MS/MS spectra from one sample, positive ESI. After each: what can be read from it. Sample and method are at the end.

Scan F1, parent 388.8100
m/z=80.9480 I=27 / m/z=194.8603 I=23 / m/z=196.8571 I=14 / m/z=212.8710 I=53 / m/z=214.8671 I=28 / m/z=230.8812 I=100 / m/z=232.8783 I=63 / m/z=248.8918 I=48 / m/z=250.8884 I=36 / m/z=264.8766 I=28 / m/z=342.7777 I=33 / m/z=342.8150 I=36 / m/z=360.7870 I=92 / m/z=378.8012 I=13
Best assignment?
Reads as inorganic or metal-containing ion. It comes off at 0.5 min.

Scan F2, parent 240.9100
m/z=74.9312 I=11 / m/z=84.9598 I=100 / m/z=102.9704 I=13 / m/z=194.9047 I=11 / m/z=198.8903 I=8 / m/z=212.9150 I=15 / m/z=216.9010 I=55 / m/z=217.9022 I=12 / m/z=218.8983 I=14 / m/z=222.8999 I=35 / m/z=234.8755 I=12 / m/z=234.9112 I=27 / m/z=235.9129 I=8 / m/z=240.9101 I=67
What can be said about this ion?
Reads as inorganic or metal-containing ion. It comes off at 0.5 min.

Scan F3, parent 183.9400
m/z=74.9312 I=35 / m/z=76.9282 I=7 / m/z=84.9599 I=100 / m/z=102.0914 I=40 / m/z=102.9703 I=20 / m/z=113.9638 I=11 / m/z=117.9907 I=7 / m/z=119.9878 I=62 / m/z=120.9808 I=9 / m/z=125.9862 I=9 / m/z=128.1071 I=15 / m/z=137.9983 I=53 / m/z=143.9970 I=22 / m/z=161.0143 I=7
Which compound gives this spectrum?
Reads as inorganic or metal-containing ion. It comes off at 0.5 min.

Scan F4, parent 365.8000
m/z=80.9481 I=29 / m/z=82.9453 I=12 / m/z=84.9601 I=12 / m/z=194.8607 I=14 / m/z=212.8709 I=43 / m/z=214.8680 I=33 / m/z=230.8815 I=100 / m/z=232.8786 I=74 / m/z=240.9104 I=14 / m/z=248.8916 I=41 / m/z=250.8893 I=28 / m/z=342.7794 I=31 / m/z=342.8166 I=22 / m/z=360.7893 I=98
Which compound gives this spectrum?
Reads as inorganic or metal-containing ion. It comes off at 0.6 min.

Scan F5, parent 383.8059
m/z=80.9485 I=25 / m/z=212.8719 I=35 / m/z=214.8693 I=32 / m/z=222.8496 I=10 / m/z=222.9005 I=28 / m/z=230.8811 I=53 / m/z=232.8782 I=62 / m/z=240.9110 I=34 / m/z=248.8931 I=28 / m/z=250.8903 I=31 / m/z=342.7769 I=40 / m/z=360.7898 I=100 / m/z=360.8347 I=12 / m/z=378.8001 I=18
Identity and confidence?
Reads as inorganic or metal-containing ion. It comes off at 0.6 min.

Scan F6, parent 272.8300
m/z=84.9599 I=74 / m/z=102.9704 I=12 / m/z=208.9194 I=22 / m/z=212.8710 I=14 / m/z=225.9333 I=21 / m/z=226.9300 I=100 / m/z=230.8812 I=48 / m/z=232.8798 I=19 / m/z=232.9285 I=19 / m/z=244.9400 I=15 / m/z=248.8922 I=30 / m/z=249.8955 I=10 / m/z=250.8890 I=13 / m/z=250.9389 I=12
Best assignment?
Reads as inorganic or metal-containing ion. It comes off at 0.6 min.

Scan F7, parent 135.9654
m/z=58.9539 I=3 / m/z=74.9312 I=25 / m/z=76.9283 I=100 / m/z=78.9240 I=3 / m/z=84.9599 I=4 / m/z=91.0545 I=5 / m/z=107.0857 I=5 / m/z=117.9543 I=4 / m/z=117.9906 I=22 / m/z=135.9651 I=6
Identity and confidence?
Reads as inorganic or metal-containing ion. It comes off at 0.7 min.

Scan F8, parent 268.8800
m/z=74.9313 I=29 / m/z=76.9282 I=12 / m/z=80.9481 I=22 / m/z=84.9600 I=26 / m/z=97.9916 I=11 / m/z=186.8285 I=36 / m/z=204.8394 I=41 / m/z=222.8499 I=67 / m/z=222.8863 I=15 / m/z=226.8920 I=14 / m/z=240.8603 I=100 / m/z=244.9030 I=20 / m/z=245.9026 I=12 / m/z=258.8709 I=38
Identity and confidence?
Reads as inorganic or metal-containing ion. It comes off at 0.7 min.

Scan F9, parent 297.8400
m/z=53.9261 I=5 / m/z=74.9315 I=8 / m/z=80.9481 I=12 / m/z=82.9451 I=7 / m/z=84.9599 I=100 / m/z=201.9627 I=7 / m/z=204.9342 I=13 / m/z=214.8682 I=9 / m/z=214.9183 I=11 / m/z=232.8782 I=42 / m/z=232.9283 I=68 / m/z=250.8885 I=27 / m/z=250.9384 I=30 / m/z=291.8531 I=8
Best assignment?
Reads as inorganic or metal-containing ion. It comes off at 0.7 min.

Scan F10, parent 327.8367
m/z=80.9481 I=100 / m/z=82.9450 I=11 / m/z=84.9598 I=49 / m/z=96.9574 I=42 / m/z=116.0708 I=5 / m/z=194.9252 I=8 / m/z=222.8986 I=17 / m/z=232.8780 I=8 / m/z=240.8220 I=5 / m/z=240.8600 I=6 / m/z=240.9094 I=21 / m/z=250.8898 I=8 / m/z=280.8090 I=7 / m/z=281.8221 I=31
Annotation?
Reads as inorganic or metal-containing ion. It comes off at 0.7 min.

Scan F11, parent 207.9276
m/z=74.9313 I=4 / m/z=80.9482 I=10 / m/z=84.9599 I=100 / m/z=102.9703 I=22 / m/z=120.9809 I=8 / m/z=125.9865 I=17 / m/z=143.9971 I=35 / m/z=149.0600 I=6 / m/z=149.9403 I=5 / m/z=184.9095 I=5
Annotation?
Reads as inorganic or metal-containing ion. It comes off at 0.8 min.

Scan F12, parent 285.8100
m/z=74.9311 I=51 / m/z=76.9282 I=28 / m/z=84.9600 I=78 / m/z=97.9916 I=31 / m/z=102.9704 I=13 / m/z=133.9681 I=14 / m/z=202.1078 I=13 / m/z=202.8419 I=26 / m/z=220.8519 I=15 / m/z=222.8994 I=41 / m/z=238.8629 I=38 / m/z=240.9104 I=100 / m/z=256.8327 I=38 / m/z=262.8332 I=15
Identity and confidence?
Reads as inorganic or metal-containing ion. It comes off at 0.8 min.

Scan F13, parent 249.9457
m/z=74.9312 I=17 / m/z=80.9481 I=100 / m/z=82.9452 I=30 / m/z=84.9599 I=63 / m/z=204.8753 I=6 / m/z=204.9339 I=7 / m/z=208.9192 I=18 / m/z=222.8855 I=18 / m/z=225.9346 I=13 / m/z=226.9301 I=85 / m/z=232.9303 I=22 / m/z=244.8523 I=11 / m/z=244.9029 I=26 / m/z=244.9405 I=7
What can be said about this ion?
Reads as inorganic or metal-containing ion. It comes off at 0.8 min.

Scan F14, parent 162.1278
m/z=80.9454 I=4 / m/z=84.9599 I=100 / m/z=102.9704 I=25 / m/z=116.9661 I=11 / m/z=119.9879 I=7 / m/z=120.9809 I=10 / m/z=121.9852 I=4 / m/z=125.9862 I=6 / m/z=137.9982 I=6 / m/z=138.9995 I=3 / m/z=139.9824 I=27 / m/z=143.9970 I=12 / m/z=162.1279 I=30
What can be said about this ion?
Reads as inorganic or metal-containing ion. It comes off at 0.9 min.

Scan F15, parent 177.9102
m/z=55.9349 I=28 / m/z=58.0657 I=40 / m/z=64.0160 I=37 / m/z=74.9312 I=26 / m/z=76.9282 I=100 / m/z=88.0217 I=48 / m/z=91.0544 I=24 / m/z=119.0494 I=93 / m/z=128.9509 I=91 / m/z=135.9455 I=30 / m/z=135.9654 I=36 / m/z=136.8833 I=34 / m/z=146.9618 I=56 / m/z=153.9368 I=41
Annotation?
Reads as inorganic or metal-containing ion. It comes off at 0.9 min.

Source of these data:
Source given for the study: environmental samples
MS platform: Q Exactive
Preparation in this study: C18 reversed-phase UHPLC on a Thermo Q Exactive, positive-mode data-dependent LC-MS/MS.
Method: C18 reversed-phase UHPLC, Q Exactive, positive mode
Study: EMP 500 Metabolomics
Tags: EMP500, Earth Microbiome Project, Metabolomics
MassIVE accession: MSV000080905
